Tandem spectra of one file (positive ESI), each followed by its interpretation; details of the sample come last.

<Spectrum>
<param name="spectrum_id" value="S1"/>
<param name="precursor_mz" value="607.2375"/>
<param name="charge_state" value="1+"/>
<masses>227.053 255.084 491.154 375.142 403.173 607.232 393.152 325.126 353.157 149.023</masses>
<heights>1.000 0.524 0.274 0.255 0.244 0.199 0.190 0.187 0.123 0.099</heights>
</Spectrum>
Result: Ion formula probably C28H40NaO13+. A better scan would help confirm this. Retention time: 14.0 min.
Assigned peaks: 149.023 C8H5O3+; 227.053 C8H12NaO6+; 255.084 C10H16NaO6+; 325.126 C14H22NaO7+; 353.157 C16H26NaO7+; 375.142 C18H24NaO7+; 393.152 C18H26NaO8+; 403.173 C20H28NaO7+; 491.154 C22H28NaO11+; 607.232 precursor

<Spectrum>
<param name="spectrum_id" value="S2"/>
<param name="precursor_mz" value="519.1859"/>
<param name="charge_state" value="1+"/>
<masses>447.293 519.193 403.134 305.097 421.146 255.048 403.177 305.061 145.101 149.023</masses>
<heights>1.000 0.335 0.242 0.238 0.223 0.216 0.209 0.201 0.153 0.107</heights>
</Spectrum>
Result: Ion formula probably C26H31O11+. Another ion of the same compound would help confirm this. Retention time: 14.0 min.

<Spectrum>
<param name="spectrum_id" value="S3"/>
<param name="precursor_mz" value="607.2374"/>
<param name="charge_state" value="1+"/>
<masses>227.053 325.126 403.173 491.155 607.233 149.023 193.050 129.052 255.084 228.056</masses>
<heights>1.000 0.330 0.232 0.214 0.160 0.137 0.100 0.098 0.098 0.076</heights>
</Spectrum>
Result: Ion formula probably C28H40NaO13+. A better scan would help confirm this. Retention time: 14.0 min.
Assigned peaks: 129.052 C4H10NaO3+; 149.023 C8H5O3+; 193.050 C10H9O4+; 227.053 C8H12NaO6+; 255.084 C10H16NaO6+; 325.126 C14H22NaO7+; 403.173 C20H28NaO7+; 607.233 precursor

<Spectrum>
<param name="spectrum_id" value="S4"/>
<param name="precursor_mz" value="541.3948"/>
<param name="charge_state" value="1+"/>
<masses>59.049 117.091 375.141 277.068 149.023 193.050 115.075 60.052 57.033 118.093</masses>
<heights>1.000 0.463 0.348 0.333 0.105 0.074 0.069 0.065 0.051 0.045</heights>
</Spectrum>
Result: Tentatively PPG (9), CC(O)COC(C)COC(C)COC(C)COC(C)COC(C)COC(C)COC(C)COC(C)CO (C27H56O10, [M+H]+). Likely class: Organooxygen compounds. Retention time: 14.1 min.
Assigned peaks: 57.033 C3H5O+; 59.049 C3H7O+; 115.075 C6H11O2+; 117.091 C6H13O2+; 149.023 C8H5O3+; 193.050 C10H9O4+
Possible structures for C27H56O10 [M+H]+ (probability): PPG (9), CC(O)COC(C)COC(C)COC(C)COC(C)COC(C)COC(C)COC(C)COC(C)CO (61%); other (39%)

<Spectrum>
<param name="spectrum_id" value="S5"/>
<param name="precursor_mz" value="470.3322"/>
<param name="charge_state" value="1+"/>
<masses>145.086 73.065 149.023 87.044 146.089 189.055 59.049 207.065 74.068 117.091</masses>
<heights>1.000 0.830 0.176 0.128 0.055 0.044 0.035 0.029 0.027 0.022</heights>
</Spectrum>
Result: Ion C22H48NO9+, likely [M+NH4]+ of C22H44O9; structure open. Retention time: 14.1 min.
Assigned peaks: 73.065 C4H9O+; 87.044 C4H7O2+; 145.086 C7H13O3+; 149.023 C8H5O3+; 189.055 C11H9O3+

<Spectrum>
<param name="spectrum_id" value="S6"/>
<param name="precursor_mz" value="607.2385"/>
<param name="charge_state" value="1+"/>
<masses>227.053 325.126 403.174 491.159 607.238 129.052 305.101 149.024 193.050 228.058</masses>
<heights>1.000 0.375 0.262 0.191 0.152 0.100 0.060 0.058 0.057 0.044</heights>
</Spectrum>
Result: Ion formula probably C28H40NaO13+. A better scan would help confirm this. Retention time: 14.1 min.
Assigned peaks: 129.052 C4H10NaO3+; 149.024 C8H5O3+; 193.050 C10H9O4+; 227.053 C8H12NaO6+; 305.101 C16H17O6+; 325.126 C14H22NaO7+; 403.174 C20H28NaO7+; 607.238 precursor

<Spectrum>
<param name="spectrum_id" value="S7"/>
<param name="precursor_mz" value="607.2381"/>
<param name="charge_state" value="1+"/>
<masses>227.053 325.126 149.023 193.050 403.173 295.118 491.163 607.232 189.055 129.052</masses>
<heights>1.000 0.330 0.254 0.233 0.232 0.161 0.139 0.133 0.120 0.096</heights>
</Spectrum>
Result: Ion formula probably C28H40NaO13+. A better scan would help confirm this. Retention time: 14.2 min.
Assigned peaks: 129.052 C4H10NaO3+; 149.023 C8H5O3+; 189.055 C11H9O3+; 193.050 C10H9O4+; 227.053 C8H12NaO6+; 295.118 C15H19O6+; 325.126 C14H22NaO7+; 403.173 C20H28NaO7+; 607.232 precursor

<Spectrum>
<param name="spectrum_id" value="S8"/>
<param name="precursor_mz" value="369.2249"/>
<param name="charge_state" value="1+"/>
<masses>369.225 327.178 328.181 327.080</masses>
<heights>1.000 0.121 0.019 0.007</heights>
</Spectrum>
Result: Ion C18H34NaO6+, likely [M+Na]+ of C18H34O6; structure open. Retention time: 14.2 min.
Assigned peaks: 327.178 C15H28NaO6+; 369.225 precursor

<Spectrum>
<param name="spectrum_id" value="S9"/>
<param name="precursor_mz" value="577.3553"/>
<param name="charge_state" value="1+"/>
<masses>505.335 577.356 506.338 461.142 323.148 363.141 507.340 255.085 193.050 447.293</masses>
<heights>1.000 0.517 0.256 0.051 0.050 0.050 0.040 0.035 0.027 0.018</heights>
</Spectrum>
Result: Ion C27H54NaO11+, likely [M+Na]+ of C27H54O11; structure open. A better scan would help confirm this. Retention time: 14.3 min.
Assigned peaks: 505.335 C24H50NaO9+; 577.356 precursor
Possible structures for C27H54O11 [M+Na]+ (probability): CC(O)COC(C)COC(C)COC(C)COC(C)COC(C)COC(C)COC(C)COCCC(=O)O (22%); CC(CO)OCC(C)OCC(C)OCC(C)OCC(C)OCC(C)OCC(C)OCC(C)OCCC(=O)O (in silico) (4%); other (74%)

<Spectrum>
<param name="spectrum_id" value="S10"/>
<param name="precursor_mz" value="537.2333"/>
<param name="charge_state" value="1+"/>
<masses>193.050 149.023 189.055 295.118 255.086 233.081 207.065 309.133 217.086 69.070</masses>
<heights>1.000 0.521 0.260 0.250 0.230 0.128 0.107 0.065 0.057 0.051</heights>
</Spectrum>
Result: Ion formula probably C27H37O11+. Retention time: 14.4 min.
Assigned peaks: 69.070 C5H9+; 149.023 C8H5O3+; 189.055 C11H9O3+; 193.050 C10H9O4+; 207.065 C11H11O4+; 217.086 C13H13O3+; 233.081 C13H13O4+; 255.086 C12H15O6+; 295.118 C15H19O6+; 309.133 C16H21O6+

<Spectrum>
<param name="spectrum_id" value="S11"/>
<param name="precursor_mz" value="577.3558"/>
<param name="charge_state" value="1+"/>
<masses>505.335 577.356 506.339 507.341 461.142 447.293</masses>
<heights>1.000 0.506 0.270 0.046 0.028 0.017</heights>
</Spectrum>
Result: Ion C27H54NaO11+, likely [M+Na]+ of C27H54O11; structure open. A better scan would help confirm this. Retention time: 14.4 min.
Assigned peaks: 505.335 C24H50NaO9+; 577.356 precursor
Possible structures for C27H54O11 [M+Na]+ (probability): CC(O)COC(C)COC(C)COC(C)COC(C)COC(C)COC(C)COC(C)COCCC(=O)O (23%); CCCCCCCCOCCOCCOCCOCCOCCOCCOCCOCCOCCC(=O)O (22%); other (55%)

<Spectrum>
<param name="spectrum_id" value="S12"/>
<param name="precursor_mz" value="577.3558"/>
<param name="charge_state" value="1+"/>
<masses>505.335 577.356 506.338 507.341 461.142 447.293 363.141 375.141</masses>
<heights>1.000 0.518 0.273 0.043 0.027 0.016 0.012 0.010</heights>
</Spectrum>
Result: Ion C27H54NaO11+, likely [M+Na]+ of C27H54O11; structure open. A better scan would help confirm this. Retention time: 14.5 min.
Assigned peaks: 505.335 C24H50NaO9+; 577.356 precursor
Possible structures for C27H54O11 [M+Na]+ (probability): CC(O)COC(C)COC(C)COC(C)COC(C)COC(C)COC(C)COC(C)COCCC(=O)O (23%); CCCCCCCCOCCOCCOCCOCCOCCOCCOCCOCCOCCC(=O)O (22%); other (55%)

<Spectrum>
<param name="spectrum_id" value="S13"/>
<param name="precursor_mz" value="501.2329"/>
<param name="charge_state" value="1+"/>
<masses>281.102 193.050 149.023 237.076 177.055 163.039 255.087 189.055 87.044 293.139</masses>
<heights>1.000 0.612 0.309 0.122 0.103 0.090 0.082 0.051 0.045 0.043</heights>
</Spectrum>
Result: Candidate ion formulas, none certain: C24H37O11+, score 0.89. The first would be C24H36O11 as [M+H]+. Under C24H37O11+: main product ions: 293.139 C16H21O5+, 281.102 C14H17O6+, 255.087 C12H15O6+, 237.076 C12H13O5+, 193.050 C10H9O4+, 189.055 C11H9O3+, 177.055 C10H9O3+, 163.039 C9H7O3+, 149.023 C8H5O3+, 87.044 C4H7O2+. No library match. Retention time: 14.5 min.

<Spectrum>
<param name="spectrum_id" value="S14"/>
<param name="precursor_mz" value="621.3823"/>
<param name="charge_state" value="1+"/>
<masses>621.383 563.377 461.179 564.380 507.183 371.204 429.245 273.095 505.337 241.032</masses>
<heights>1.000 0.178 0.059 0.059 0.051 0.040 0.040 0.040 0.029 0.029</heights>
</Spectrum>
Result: Ion formula probably C29H58NaO12+. Retention time: 14.5 min.
Assigned peaks: 273.095 C10H18NaO7+; 371.204 C17H32NaO7+; 429.245 C20H38NaO8+; 505.337 C26H49O9+; 563.377 C27H56NaO10+; 621.383 precursor
Possible structures for C29H58O12 [M+Na]+ (probability): CC(O)COC(C)COC(C)COC(C)COC(C)COC(C)COC(C)COC(C)COC(C)COCC(=O)O (in silico) (9%); CC(CO)OCC(C)OCC(C)OCC(C)OCC(C)OCC(C)OCC(C)OCC(C)OCC(C)OCC(=O)O (in silico) (5%); other (86%)

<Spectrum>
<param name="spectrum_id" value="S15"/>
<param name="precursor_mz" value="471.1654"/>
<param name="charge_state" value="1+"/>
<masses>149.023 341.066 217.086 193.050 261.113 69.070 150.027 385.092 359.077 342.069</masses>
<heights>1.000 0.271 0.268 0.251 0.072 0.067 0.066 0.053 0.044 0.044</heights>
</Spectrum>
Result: Ion formula probably C25H27O9+. Another ion of the same compound would help confirm this. Retention time: 14.5 min.
Assigned peaks: 69.070 C5H9+; 149.023 C8H5O3+; 193.050 C10H9O4+; 217.086 C13H13O3+; 261.113 C15H17O4+; 341.066 C18H13O7+; 359.077 C18H15O8+; 385.092 C20H17O8+

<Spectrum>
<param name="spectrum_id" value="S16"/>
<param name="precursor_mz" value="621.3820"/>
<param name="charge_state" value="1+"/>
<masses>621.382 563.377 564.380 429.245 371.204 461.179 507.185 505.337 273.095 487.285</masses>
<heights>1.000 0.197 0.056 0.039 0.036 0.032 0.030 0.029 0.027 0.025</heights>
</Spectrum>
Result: Ion formula probably C29H58NaO12+. Retention time: 14.5 min.
Assigned peaks: 273.095 C10H18NaO7+; 371.204 C17H32NaO7+; 429.245 C20H38NaO8+; 505.337 C26H49O9+; 563.377 C27H56NaO10+; 621.382 precursor
Possible structures for C29H58O12 [M+Na]+ (probability): CC(O)COC(C)COC(C)COC(C)COC(C)COC(C)COC(C)COC(C)COC(C)COCC(=O)O (in silico) (9%); CC(CO)OCC(C)OCC(C)OCC(C)OCC(C)OCC(C)OCC(C)OCC(C)OCC(C)OCC(=O)O (in silico) (5%); other (86%)

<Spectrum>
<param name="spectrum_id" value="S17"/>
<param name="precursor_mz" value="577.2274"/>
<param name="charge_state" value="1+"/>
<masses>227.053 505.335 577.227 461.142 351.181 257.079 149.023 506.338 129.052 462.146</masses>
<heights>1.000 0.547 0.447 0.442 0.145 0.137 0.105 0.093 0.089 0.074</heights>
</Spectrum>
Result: Ion C27H38NaO12+, likely [M+Na]+ of C27H38O12; structure open. A better scan would help confirm this. Retention time: 14.6 min.
Assigned peaks: 129.052 C4H10NaO3+; 149.023 C8H5O3+; 227.053 C8H12NaO6+; 257.079 C13H14NaO4+; 351.181 C19H27O6+; 461.142 C21H26NaO10+; 577.227 precursor

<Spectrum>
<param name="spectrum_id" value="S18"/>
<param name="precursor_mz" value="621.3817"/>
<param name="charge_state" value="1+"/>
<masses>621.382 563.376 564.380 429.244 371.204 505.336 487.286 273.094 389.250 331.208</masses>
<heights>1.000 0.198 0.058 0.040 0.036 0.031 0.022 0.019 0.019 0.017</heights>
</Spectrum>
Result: Ion formula probably C29H58NaO12+. Retention time: 14.7 min.
Assigned peaks: 273.094 C10H18NaO7+; 371.204 C17H32NaO7+; 389.250 C18H38NaO7+; 505.336 C24H50NaO9+; 563.376 C27H56NaO10+; 621.382 precursor
Possible structures for C29H58O12 [M+Na]+ (probability): CC(O)COC(C)COC(C)COC(C)COC(C)COC(C)COC(C)COC(C)COC(C)COCC(=O)O (in silico) (9%); CC(CO)OCC(C)OCC(C)OCC(C)OCC(C)OCC(C)OCC(C)OCC(C)OCC(C)OCC(=O)O (in silico) (5%); other (86%)

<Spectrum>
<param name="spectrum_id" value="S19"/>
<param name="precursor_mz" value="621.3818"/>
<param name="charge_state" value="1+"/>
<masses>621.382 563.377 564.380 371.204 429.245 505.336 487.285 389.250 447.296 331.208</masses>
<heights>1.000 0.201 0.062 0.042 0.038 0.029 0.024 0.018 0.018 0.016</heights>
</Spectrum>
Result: Ion formula probably C29H58NaO12+. Retention time: 14.7 min.
Assigned peaks: 371.204 C17H32NaO7+; 429.245 C20H38NaO8+; 447.296 C23H43O8+; 505.336 C26H49O9+; 563.377 C27H56NaO10+; 621.382 precursor
Possible structures for C29H58O12 [M+Na]+ (probability): CC(O)COC(C)COC(C)COC(C)COC(C)COC(C)COC(C)COC(C)COC(C)COCC(=O)O (in silico) (9%); CC(CO)OCC(C)OCC(C)OCC(C)OCC(C)OCC(C)OCC(C)OCC(C)OCC(C)OCC(=O)O (in silico) (5%); other (86%)

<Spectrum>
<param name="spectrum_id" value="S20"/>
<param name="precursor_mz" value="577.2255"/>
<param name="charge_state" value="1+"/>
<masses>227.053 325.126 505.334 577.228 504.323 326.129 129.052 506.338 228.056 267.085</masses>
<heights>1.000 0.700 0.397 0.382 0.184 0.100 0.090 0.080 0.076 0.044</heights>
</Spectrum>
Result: Ion C27H38NaO12+, likely [M+Na]+ of C27H38O12; structure open. Retention time: 14.8 min.
Assigned peaks: 129.052 C4H10NaO3+; 227.053 C8H12NaO6+; 267.085 C11H16NaO6+; 325.126 C14H22NaO7+; 577.228 precursor

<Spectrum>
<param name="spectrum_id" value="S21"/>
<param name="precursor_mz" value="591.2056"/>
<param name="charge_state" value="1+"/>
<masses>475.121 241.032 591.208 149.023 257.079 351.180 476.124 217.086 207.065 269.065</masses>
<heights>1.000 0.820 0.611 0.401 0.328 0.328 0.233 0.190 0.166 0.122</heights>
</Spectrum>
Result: Ion formula probably C29H35O13+. Another ion of the same compound would help confirm this. Retention time: 14.8 min.

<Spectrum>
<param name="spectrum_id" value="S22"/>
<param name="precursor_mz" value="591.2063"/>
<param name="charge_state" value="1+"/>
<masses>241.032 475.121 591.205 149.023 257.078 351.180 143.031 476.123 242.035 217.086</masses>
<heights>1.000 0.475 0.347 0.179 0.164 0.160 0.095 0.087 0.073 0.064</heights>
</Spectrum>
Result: Ion formula probably C29H35O13+. Another ion of the same compound would help confirm this. Retention time: 14.8 min.

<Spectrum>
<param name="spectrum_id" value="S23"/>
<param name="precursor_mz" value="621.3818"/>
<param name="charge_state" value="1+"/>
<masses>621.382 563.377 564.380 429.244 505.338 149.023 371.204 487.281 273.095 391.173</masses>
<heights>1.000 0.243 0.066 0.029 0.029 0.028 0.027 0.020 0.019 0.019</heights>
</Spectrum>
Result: Ion formula probably C29H58NaO12+. Retention time: 14.8 min.
Assigned peaks: 149.023 C8H5O3+; 273.095 C10H18NaO7+; 371.204 C17H32NaO7+; 505.338 C26H49O9+; 563.377 C27H56NaO10+; 621.382 precursor
Possible structures for C29H58O12 [M+Na]+ (probability): CC(O)COC(C)COC(C)COC(C)COC(C)COC(C)COC(C)COC(C)COC(C)COCC(=O)O (in silico) (9%); CC(CO)OCC(C)OCC(C)OCC(C)OCC(C)OCC(C)OCC(C)OCC(C)OCC(C)OCC(=O)O (in silico) (5%); other (86%)

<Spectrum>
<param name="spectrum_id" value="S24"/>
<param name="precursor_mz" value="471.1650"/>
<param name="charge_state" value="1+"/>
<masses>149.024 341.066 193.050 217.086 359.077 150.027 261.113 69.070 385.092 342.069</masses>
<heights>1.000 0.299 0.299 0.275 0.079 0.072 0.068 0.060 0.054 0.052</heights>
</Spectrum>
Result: Ion formula probably C25H27O9+. Possibly formed in the source. Retention time: 14.9 min.
Assigned peaks: 69.070 C5H9+; 149.024 C8H5O3+; 193.050 C10H9O4+; 217.086 C13H13O3+; 261.113 C15H17O4+; 341.066 C18H13O7+; 359.077 C18H15O8+; 385.092 C20H17O8+

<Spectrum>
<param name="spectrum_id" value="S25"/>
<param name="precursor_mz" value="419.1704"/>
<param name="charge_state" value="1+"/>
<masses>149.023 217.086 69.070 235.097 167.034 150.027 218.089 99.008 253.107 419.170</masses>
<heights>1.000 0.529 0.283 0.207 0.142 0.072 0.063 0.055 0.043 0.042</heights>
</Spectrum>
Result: Ion formula probably C22H27O8+. Retention time: 14.9 min.
Assigned peaks: 69.070 C5H9+; 99.008 C4H3O3+; 149.023 C8H5O3+; 167.034 C8H7O4+; 217.086 C13H13O3+; 235.097 C13H15O4+; 253.107 C13H17O5+; 419.170 precursor

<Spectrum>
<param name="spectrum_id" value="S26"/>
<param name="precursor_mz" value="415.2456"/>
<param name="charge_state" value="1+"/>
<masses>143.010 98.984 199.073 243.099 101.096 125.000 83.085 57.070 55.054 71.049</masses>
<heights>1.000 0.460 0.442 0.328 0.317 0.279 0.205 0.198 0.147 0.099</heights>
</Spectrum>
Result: Ion C18H40O8P+, likely [M+H]+ of C18H39O8P; structure open. Likely class: Organic phosphoric acids and derivatives. Retention time: 14.9 min.
Assigned peaks: 55.054 C4H7+; 57.070 C4H9+; 71.049 C4H7O+; 83.085 C6H11+; 98.984 H4O4P+; 101.096 C6H13O+; 125.000 C2H6O4P+; 143.010 C2H8O5P+; 199.073 C6H16O5P+; 243.099 C8H20O6P+
Possible structures for C18H39O8P [M+H]+ (probability): bis(2-butoxyethyl) 2-(3-hydroxybutoxy)ethyl phosphate, CCCCOCCOP(=O)(OCCOCCCC)OCCOCCC(C)O (30%); bis(2-butoxyethyl) 2-(2-hydroxybutoxy)ethyl phosphate, CCCCOCCOP(=O)(OCCOCCCC)OCCOCC(O)CC (in silico) (6%); bis(2-butoxyethyl) 2-(4-hydroxybutoxy)ethyl phosphate, CCCCOCCOP(=O)(OCCOCCCC)OCCOCCCCO (5%); bis(2-butoxyethyl) 2-(1-hydroxybutoxy)ethyl phosphate, CCCCOCCOP(=O)(OCCOCCCC)OCCOC(O)CCC (5%); other (54%)

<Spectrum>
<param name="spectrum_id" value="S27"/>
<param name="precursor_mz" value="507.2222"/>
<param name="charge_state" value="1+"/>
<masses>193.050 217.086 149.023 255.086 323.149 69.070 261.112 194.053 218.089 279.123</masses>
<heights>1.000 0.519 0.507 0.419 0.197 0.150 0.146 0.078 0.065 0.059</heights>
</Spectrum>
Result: Ion formula probably C26H35O10+. Retention time: 14.9 min.
Assigned peaks: 69.070 C5H9+; 149.023 C8H5O3+; 193.050 C10H9O4+; 217.086 C13H13O3+; 255.086 C12H15O6+; 261.112 C15H17O4+; 279.123 C15H19O5+; 323.149 C17H23O6+

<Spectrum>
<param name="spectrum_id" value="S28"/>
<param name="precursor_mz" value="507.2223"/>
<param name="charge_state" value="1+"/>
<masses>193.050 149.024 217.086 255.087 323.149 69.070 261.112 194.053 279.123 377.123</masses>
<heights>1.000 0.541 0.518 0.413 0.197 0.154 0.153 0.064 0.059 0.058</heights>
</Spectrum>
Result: Ion C26H35O10+, likely [M+H]+ of C26H34O10; structure open. Retention time: 14.9 min.
Assigned peaks: 69.070 C5H9+; 149.024 C8H5O3+; 193.050 C10H9O4+; 217.086 C13H13O3+; 255.087 C12H15O6+; 261.112 C15H17O4+; 279.123 C15H19O5+; 323.149 C17H23O6+; 377.123 C19H21O8+

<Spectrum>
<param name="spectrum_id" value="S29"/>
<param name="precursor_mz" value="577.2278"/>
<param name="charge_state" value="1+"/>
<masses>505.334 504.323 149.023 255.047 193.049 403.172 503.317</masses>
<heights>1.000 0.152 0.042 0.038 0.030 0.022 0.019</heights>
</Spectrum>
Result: Ion formula probably C29H37O12+. A better scan would help confirm this. Much of the strong signal is not assigned to this ion. Retention time: 15.0 min.

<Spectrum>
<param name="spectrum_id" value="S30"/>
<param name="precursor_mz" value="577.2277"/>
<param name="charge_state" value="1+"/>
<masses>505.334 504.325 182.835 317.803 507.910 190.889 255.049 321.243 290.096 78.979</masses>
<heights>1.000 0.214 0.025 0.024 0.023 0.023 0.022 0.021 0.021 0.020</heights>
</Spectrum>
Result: Ion formula probably C29H37O12+. A better scan would help confirm this. Much of the strong signal is not assigned to this ion. Retention time: 15.0 min.

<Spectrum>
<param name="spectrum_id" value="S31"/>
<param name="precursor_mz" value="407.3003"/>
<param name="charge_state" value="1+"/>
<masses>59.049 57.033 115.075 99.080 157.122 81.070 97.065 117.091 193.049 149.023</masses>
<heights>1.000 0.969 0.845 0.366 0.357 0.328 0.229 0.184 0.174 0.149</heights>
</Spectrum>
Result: Tentatively C=CCOCC(C)OCC(C)OCC(C)OCC(C)OCC(C)OCC(C)O (C21H42O7, [M+H]+). Likely class: Organooxygen compounds. Retention time: 15.0 min.
Assigned peaks: 57.033 C3H5O+; 59.049 C3H7O+; 81.070 C6H9+; 97.065 C6H9O+; 99.080 C6H11O+; 115.075 C6H11O2+; 117.091 C6H13O2+; 157.122 C9H17O2+
Possible structures for C21H42O7 [M+H]+ (probability): C=CCOCC(C)OCC(C)OCC(C)OCC(C)OCC(C)OCC(C)O (55%); other (45%)

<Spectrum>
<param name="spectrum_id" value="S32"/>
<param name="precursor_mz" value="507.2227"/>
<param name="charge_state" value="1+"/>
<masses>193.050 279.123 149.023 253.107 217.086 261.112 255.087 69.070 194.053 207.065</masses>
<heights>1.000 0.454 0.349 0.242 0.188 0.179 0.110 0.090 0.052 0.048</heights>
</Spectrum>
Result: Ion formula probably C26H35O10+. Retention time: 15.1 min.
Assigned peaks: 69.070 C5H9+; 149.023 C8H5O3+; 193.050 C10H9O4+; 207.065 C11H11O4+; 217.086 C13H13O3+; 253.107 C13H17O5+; 255.087 C12H15O6+; 261.112 C15H17O4+; 279.123 C15H19O5+

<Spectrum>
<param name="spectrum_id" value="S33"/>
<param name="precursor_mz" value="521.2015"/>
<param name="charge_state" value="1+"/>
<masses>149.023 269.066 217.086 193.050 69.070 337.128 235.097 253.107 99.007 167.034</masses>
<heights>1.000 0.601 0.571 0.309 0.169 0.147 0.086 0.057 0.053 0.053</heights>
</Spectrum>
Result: Ion formula probably C26H33O11+. Retention time: 15.1 min.
Assigned peaks: 69.070 C5H9+; 99.007 C4H3O3+; 149.023 C8H5O3+; 167.034 C8H7O4+; 193.050 C10H9O4+; 217.086 C13H13O3+; 235.097 C13H15O4+; 253.107 C13H17O5+; 269.066 C12H13O7+; 337.128 C17H21O7+

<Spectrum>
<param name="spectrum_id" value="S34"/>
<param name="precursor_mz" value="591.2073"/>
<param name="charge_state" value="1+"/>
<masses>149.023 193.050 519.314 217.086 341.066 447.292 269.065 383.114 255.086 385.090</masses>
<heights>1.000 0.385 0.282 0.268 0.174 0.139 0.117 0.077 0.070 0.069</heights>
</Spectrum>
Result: Ion C29H35O13+, likely [M+H]+ of C29H34O13; structure open. Retention time: 15.2 min.
Assigned peaks: 149.023 C8H5O3+; 193.050 C10H9O4+; 217.086 C13H13O3+; 255.086 C12H15O6+; 269.065 C12H13O7+; 341.066 C18H13O7+

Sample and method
Source given for the study: environmental samples
Instrument: Q Exactive
Preparation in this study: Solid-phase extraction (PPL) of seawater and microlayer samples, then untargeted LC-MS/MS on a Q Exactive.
Run details: extract: solid-phase extraction (PPL); setting: seaspray mesocosm; material: filter
Project: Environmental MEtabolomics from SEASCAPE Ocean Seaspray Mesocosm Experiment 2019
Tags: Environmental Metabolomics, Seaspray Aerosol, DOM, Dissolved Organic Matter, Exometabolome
